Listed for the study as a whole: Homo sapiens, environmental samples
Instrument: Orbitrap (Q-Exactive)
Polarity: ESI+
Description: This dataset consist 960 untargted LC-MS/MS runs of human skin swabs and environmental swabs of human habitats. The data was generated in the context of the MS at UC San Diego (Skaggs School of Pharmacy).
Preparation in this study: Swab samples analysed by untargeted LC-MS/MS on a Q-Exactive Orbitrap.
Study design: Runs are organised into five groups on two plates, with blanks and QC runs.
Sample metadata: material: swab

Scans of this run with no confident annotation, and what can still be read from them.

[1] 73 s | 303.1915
strong (>30%): 116.0709 [C5H10NO2+]
medium (5-30%): 97.0054 111.0209 114.0552 [C5H8NO2+] 123.0442 [C7H7O2+] 151.0390 [C8H7O3+] 172.0603 [C7H10NO4+] 189.0871 [C7H13N2O4+] 195.0782 209.0940
weak (<5%): 115.0868 [C5H11N2O+] 117.0743 128.0706 [C6H10NO2+] 147.0440 [C9H7O2+]
Annotation: Likely formula C14H26N2O5 ([M+H]+, ion C14H27N2O5+). A better scan would help confirm this. Estimated probability 0.79.
Candidates for C14H26N2O5 [M+H]+, with the chance of each: 9-[[(1S)-4-amino-1-carboxybutyl]amino]-9-oxononanoic acid, NCCCC(NC(=O)CCCCCCCC(=O)O)C(=O)O 21%; none of these 79%

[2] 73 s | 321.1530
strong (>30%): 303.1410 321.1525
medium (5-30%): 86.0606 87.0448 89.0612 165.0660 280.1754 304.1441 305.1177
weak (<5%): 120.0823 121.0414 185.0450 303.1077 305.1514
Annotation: Low-mass fragments fit 87.0448 C4H7O2+, 86.0606 C4H8NO+.

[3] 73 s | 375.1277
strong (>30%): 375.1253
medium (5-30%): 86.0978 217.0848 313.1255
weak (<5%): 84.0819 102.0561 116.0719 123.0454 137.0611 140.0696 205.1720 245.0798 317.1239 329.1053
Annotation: Low-mass fragments fit 102.0561 C4H8NO2+.

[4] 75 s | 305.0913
strong (>30%): 97.0054 [CH6O3P+] 111.0209 [C2H8O3P+] 116.0709 195.0781 [C7H16O4P+]
medium (5-30%): 81.0713 99.0809 [C6H11O+] 115.0881 117.0756 127.0391 [C6H7O3+] 191.0831 [C8H16O3P+] 196.0846 209.0941 [C8H18O4P+] 246.1331 287.1975
Annotation: Best ion formula, uncertain: C9H23O7P2+. Estimated probability 0.89.

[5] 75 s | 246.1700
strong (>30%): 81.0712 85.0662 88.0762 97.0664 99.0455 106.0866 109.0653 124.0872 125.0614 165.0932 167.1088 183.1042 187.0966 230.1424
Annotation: Best ion formula, uncertain: C12H24NO4+.

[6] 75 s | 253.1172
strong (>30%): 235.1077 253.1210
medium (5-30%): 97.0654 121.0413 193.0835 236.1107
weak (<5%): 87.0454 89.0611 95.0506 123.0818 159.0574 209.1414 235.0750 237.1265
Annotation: Neutral losses: H2O to 235.1077. Ranked ion formulas (unconfirmed): C12H17N2O4+ (score 0.66, explains 24%). Top candidate: [M+H]+ of C12H16N2O4. If C12H17N2O4+: main product ions: 235.1077 C12H15N2O3+, 97.0654 C6H9O+.

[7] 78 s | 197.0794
strong (>30%): 95.0496 [C6H7O+] 99.0445 [C5H7O2+] 181.0858 197.0790 [C8H14NaO4+ precursor]
medium (5-30%): 93.0703 [C7H9+] 109.0651 [C7H9O+] 121.0651 [C8H9O+] 135.0805 137.0599 [C8H9O2+] 139.0753 [C8H11O2+] 140.0466 151.0755 153.0910 179.0691 [C8H12NaO3+]
Annotation: Best ion formula, uncertain: C8H14NaO4+. A better scan would help confirm this. Estimated probability 0.83.

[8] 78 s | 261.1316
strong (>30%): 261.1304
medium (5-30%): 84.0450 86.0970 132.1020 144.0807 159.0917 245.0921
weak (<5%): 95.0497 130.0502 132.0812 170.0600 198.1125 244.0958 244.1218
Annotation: Low-mass fragments fit 132.0812 C9H10N+, 95.0497 C6H7O+, 86.0970 C5H12N+, 84.0450 C4H6NO+.

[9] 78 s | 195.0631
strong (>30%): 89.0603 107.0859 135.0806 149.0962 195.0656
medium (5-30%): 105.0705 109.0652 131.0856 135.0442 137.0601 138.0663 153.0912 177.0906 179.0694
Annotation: Likely formula C10H10O4 ([M+H]+, ion C10H11O4+).

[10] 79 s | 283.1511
strong (>30%): 239.1488 283.1511 [C13H24NaO5+ precursor]
medium (5-30%): 89.0602 [C4H9O2+] 133.0860 [C6H13O3+]
weak (<5%): 95.0503 [C6H7O+] 99.0454 151.0982 164.0727 177.1123 [C8H17O4+] 195.1254 202.1078 223.0973 225.1104 [C10H18NaO4+] 265.1416 [C13H22NaO4+]
Annotation: Best ion formula, uncertain: C13H24NaO5+. A better scan would help confirm this. Estimated probability 0.85.

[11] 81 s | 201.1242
strong (>30%): 102.0918 [C5H12NO+] 141.0910 [C8H13O2+] 201.1235 [C9H17N2O3+ precursor]
medium (5-30%): 81.0704 [C6H9+] 83.0498 [C5H7O+] 85.0402 [C3H5N2O+] 95.0860 [C7H11+] 97.0653 [C6H9O+] 99.0445 [C5H7O2+] 101.0601 [C5H9O2+] 111.0444 [C6H7O2+] 123.0806 140.1069 [C8H14NO+] 142.0962
Annotation: Likely formula C9H16N2O3 ([M+H]+, ion C9H17N2O3+). Estimated probability 0.71.

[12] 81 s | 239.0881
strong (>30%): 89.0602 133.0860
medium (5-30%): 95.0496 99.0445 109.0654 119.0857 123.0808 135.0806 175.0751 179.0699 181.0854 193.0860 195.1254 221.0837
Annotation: Low-mass fragments fit 109.0654 C7H9O+, 99.0445 C5H7O2+, 95.0496 C6H7O+, 89.0602 C4H9O2+. Ranked ion formulas (unconfirmed): C7H15N2O7+ (score 0.18, explains 37%).

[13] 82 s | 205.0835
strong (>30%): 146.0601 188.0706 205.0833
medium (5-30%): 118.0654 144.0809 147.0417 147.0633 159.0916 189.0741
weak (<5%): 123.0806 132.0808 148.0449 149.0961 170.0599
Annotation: Best ion formula, uncertain: C10H14NaO3+. Much of the strong signal is not assigned to this ion.

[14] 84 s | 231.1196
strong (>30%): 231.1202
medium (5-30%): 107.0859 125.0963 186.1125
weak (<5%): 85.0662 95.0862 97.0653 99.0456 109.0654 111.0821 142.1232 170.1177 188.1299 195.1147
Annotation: Low-mass fragments fit 107.0859 C8H11+, 95.0862 C7H11+.

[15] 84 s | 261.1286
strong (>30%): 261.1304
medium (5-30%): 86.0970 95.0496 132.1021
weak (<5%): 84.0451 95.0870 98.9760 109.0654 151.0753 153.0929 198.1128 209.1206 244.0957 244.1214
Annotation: Low-mass fragments fit 109.0654 C7H9O+, 95.0496 C6H7O+, 86.0970 C5H12N+, 84.0451 C4H6NO+.

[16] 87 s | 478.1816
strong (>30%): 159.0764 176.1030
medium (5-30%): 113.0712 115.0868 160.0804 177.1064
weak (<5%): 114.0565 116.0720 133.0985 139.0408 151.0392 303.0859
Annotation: Low-mass fragments fit 159.0764 C6H11N2O3+, 115.0868 C5H11N2O+, 113.0712 C5H9N2O+.

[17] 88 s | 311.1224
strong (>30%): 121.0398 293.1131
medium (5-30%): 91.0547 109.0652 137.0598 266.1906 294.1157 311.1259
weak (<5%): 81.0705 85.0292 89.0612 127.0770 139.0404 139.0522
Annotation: Neutral losses: H2O to 293.1131. Ranked ion formulas (unconfirmed): C14H19N2O6+ (score 0.56, explains 59%). Top candidate: [M+H]+ of C14H18N2O6. If C14H19N2O6+: fragments: 293.1131 C14H17N2O5+, 137.0598 C8H9O2+, 121.0398 C6H5N2O+, 109.0652 C7H9O+, 91.0547 C7H7+, 85.0292 C4H5O2+, 81.0705 C6H9+.

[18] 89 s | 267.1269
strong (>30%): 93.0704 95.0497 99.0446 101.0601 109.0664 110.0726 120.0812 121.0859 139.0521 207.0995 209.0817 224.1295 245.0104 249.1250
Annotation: Low-mass fragments fit 121.0859 C5H13O3+, 120.0812 C8H10N+, 101.0601 C5H9O2+, 95.0497 C6H7O+, 93.0704 C7H9+.

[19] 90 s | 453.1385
strong (>30%): 123.0443 [C7H7O2+] 139.0390 [C7H7O3+]
medium (5-30%): 85.0290 [C4H5O2+] 140.0442 147.0441 [C9H7O2+] 151.0390 [C8H7O3+] 165.0547 [C9H9O3+] 207.0657 [C11H11O4+] 291.0863 [C15H15O6+]
weak (<5%): 124.0490 166.0605 223.0966 273.0791 292.0942
Annotation: Tentatively Catechin 7-O-glucopyranoside, OCC1OC(Oc2cc(O)c3c(c2)OC(c2ccc(O)c(O)c2)C(O)C3)C(O)C(O)C1O or a related isomer (C21H24O11, [M+H]+). Likely class: Flavonoids. Estimated probability 0.50.
Candidates for C21H24O11 [M+H]+, with the chance of each: Catechin 7-O-glucopyranoside, OCC1OC(Oc2cc(O)c3c(c2)OC(c2ccc(O)c(O)c2)C(O)C3)C(O)C(O)C1O 50%; Catechin-5-O-glucoside, OCC1OC(Oc2cc(O)cc3c2CC(O)C(c2ccc(O)c(O)c2)O3)C(O)C(O)C1O 17%; Catechin 4'-O-glucopyranoside, OCC1OC(Oc2ccc(C3Oc4cc(O)cc(O)c4CC3O)cc2O)C(O)C(O)C1O 7%; Catechin 3'-glucoside, OCC1OC(Oc2cc(C3Oc4cc(O)cc(O)c4CC3O)ccc2O)C(O)C(O)C1O 5%; none of these 21%

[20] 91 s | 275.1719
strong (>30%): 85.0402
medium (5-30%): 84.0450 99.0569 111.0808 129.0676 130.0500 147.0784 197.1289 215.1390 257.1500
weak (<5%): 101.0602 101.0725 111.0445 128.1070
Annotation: Low-mass fragments fit 130.0500 C5H8NO3+, 111.0808 C7H11O+, 85.0402 C3H5N2O+, 84.0450 C4H6NO+.

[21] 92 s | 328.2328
strong (>30%): 89.0603 [C4H9O2+] 133.0860 [C6H13O3+] 283.1750 [C12H27O7+]
medium (5-30%): 177.1121 [C8H17O4+] 195.1227 [C8H19O5+] 284.1785 328.2331 [C14H34NO7+ precursor]
weak (<5%): 90.0635 107.0706 134.0894 178.1154 221.1381 239.1485 [C10H23O6+] 285.1801
Annotation: [M+NH4]+ of C14H30O7; best candidate, uncertain: CCOCCOCCOCCOCCOCCOCCO. Estimated probability 0.62.
Candidates for C14H30O7 [M+NH4]+, with the chance of each: CCOCCOCCOCCOCCOCCOCCO 62%; none of these 38%

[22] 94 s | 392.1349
strong (>30%): 149.0233 [C8H5O3+] 151.0390 [C8H7O3+] 303.0861 [C16H15O6+]
medium (5-30%): 123.0442 [C7H7O2+] 139.0391 [C7H7O3+] 147.0441 [C9H7O2+] 150.0266 152.0423 165.0547 [C9H9O3+] 167.0341 [C8H7O4+] 181.0496 [C9H9O4+] 193.0496 [C10H9O4+] 285.0759 [C16H13O5+] 304.0895
Annotation: Likely formula C19H18O8 ([M+NH4]+, ion C19H22NO8+). Estimated probability 0.89.

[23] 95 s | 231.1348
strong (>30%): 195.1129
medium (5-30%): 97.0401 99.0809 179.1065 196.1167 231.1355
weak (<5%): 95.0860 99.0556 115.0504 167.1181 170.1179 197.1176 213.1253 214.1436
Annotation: Neutral losses: 2 H2O to 195.1129. Ranked ion formulas (unconfirmed): C10H19N2O4+ (score 0.65, explains 73%). Top candidate: [M+H]+ of C10H18N2O4. If C10H19N2O4+: fragments: 195.1129 C10H15N2O2+, 99.0809 C6H11O+, 97.0401 C4H5N2O+.

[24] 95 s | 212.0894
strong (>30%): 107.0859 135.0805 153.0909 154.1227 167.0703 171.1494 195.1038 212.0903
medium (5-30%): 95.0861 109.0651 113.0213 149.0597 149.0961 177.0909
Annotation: Best ion formula, uncertain: C8H15NNaO4+. This ion alone may not settle the call. Much of the strong signal is not assigned to this ion.

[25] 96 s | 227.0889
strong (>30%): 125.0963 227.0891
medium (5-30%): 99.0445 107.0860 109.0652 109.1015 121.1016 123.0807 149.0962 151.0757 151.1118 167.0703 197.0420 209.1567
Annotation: Low-mass fragments fit 99.0445 C5H7O2+.

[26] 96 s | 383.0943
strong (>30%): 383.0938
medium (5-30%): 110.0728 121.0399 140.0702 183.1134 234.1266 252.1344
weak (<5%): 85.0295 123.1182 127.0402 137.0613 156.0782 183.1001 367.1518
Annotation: Ion formula C15H20NaO10+; adduct and structure open. A better scan would help confirm this.

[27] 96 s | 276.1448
strong (>30%): 116.0345 [C4H6NO3+] 162.0397 [C5H8NO5+]
medium (5-30%): 101.0601 [C5H9O2+] 111.0444 [C6H7O2+] 117.0381 135.0441 [C8H7O2+] 142.0779 230.1384 [C11H20NO4+] 276.1463 [C12H22NO6+ precursor]
weak (<5%): 75.0447 88.0400 [C3H6NO2+] 129.0547 [C6H9O3+] 132.0658 163.0435
Annotation: Best ion formula, uncertain: C12H22NO6+. Estimated probability 0.69.

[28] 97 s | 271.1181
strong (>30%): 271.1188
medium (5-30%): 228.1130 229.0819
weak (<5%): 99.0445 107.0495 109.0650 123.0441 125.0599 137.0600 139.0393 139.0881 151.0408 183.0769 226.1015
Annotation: Neutral losses: HNCO to 228.1130, C6H10O4 to 125.0599, C6H10O5 to 109.0650. Low-mass fragments fit 139.0393 C7H7O3+, 107.0495 C7H7O+, 99.0445 C5H7O2+.

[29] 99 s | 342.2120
strong (>30%): 181.0495 [C9H9O4+]
medium (5-30%): 81.0341 [C5H5O+] 87.0446 [C4H7O2+] 89.0603 [C4H9O2+] 103.0394 [C4H7O3+] 133.0860 [C6H13O3+] 140.0468 144.1018 155.0704 [C8H11O3+] 182.0529 297.1544 [C12H25O8+] 325.0918
weak (<5%): 85.0290 [C4H5O2+] 199.0599
Annotation: Best ion formula, uncertain: C14H32NO8+. Estimated probability 0.67.
